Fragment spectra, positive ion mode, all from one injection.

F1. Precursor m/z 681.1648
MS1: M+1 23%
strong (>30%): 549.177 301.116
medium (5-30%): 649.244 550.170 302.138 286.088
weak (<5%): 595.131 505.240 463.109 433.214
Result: Tentative composition C30H33O18+. A better scan would help confirm this. RT 2945 s. CE 35.

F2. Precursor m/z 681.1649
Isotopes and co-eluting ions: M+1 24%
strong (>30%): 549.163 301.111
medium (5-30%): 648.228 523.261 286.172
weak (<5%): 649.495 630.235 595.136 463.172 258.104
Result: Tentative composition C30H33O18+. A better scan would help confirm this. RT 2946 s. CE 35.

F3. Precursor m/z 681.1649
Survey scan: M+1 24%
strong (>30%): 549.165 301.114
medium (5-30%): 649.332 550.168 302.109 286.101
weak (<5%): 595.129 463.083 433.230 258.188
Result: Likely formula C30H32O18 ([M+H]+, ion C30H33O18+). A better scan would help confirm this. RT 2947 s. CE 35.
Possible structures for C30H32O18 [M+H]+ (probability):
- Chrysoeriol 7-O-(6''-malonyl-apiosyl-glucoside), COc1cc(-c2cc(=O)c3c(O)cc(OC4OC(COC(=O)CC(=O)O)C(O)C(O)C4OC4OCC(O)(CO)C4O)cc3o2)ccc1O (10%)
- other (90%)
Peak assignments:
- 301.114: C10H21O10+
- 302.109: C24H14+•

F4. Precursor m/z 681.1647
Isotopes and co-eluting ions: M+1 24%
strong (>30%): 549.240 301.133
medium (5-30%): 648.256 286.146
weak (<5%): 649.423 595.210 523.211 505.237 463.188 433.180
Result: Tentative composition C30H33O18+. A better scan would help confirm this. Some main peaks are unassigned, so the spectrum may be mixed. RT 2948 s. CE 35.

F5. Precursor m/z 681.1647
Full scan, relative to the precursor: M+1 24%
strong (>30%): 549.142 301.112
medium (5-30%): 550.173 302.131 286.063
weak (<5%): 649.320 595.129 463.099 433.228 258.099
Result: Likely formula C30H32O18 ([M+H]+, ion C30H33O18+). A better scan would help confirm this. RT 2948 s. CE 35.
Possible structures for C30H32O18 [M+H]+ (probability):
- Chrysoeriol 7-O-(6''-malonyl-apiosyl-glucoside), COc1cc(-c2cc(=O)c3c(O)cc(OC4OC(COC(=O)CC(=O)O)C(O)C(O)C4OC4OCC(O)(CO)C4O)cc3o2)ccc1O (10%)
- other (90%)
Peak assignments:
- 301.112: C10H21O10+
- 302.131: C21H18O2+•
- 595.129: C26H27O16+ loss of C4H6O2

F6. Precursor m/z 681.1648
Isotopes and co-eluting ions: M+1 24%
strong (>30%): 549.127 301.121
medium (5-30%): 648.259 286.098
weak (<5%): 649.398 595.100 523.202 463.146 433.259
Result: Likely formula C30H32O18 ([M+H]+, ion C30H33O18+). A better scan would help confirm this. RT 2949 s. CE 35.
Possible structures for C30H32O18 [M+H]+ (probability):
- Chrysoeriol 7-O-(6''-malonyl-apiosyl-glucoside), COc1cc(-c2cc(=O)c3c(O)cc(OC4OC(COC(=O)CC(=O)O)C(O)C(O)C4OC4OCC(O)(CO)C4O)cc3o2)ccc1O (10%)
- other (90%)
Peak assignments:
- 301.121: C21H17O2+

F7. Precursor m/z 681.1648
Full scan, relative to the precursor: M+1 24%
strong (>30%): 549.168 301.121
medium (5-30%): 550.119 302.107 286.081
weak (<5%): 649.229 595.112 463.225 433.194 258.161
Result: Tentative composition C30H33O18+. A better scan would help confirm this. RT 2949 s. CE 35.

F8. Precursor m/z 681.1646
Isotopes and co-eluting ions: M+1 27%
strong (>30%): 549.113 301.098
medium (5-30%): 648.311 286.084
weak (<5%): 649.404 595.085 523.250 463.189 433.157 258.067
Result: Tentative composition C30H33O18+. A better scan would help confirm this. Some main peaks are unassigned, so the spectrum may be mixed. RT 2950 s. CE 35.

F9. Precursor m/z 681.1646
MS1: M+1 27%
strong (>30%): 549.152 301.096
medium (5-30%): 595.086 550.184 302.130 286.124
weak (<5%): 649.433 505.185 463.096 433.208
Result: Tentative composition C30H33O18+. A better scan would help confirm this. Some main peaks are unassigned, so the spectrum may be mixed. RT 2951 s. CE 35.

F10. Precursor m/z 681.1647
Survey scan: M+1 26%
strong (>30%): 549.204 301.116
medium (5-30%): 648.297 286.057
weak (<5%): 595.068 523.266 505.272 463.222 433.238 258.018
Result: Tentative composition C30H33O18+. A better scan would help confirm this. Some main peaks are unassigned, so the spectrum may be mixed. RT 2953 s. CE 35.

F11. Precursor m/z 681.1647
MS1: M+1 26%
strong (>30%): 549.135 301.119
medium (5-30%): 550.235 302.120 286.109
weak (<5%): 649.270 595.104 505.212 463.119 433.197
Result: Tentative composition C30H33O18+. A better scan would help confirm this. Some main peaks are unassigned, so the spectrum may be mixed. RT 2953 s. CE 35.

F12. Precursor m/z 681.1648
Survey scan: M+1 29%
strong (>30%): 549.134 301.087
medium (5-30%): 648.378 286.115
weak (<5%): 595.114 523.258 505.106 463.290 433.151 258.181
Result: Likely formula C30H32O18 ([M+H]+, ion C30H33O18+). A better scan would help confirm this. RT 2954 s. CE 35.
Possible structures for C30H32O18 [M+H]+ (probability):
- Chrysoeriol 7-O-(6''-malonyl-apiosyl-glucoside), COc1cc(-c2cc(=O)c3c(O)cc(OC4OC(COC(=O)CC(=O)O)C(O)C(O)C4OC4OCC(O)(CO)C4O)cc3o2)ccc1O (10%)
- other (90%)
Peak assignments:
- 301.087: C20H13O3+

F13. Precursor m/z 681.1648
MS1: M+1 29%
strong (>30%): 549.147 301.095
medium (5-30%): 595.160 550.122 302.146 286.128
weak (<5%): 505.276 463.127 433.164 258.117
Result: Tentative composition C30H33O18+. A better scan would help confirm this. Some main peaks are unassigned, so the spectrum may be mixed. RT 2954 s. CE 35.

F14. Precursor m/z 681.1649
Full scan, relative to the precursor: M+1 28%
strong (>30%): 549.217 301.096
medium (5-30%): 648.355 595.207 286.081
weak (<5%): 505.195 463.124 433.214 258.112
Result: Tentative composition C30H33O18+. A better scan would help confirm this. Some main peaks are unassigned, so the spectrum may be mixed. RT 2955 s. CE 35.

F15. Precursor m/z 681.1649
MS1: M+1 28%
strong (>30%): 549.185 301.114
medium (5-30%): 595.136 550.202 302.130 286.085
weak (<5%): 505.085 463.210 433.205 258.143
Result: Tentative composition C30H33O18+. A better scan would help confirm this. RT 2956 s. CE 35.

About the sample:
Listed for the study as a whole: Petroselinum crispum, blank sample
MS platform: LTQ-FT (Thermo Fisher Scientific)
Sample: tissue: shoot; treatment: cultivation shelf grown, 34S labeled; cultivar: Paramount; organism: Petroselinum crispum
Title: LC-MS analysis of parsley
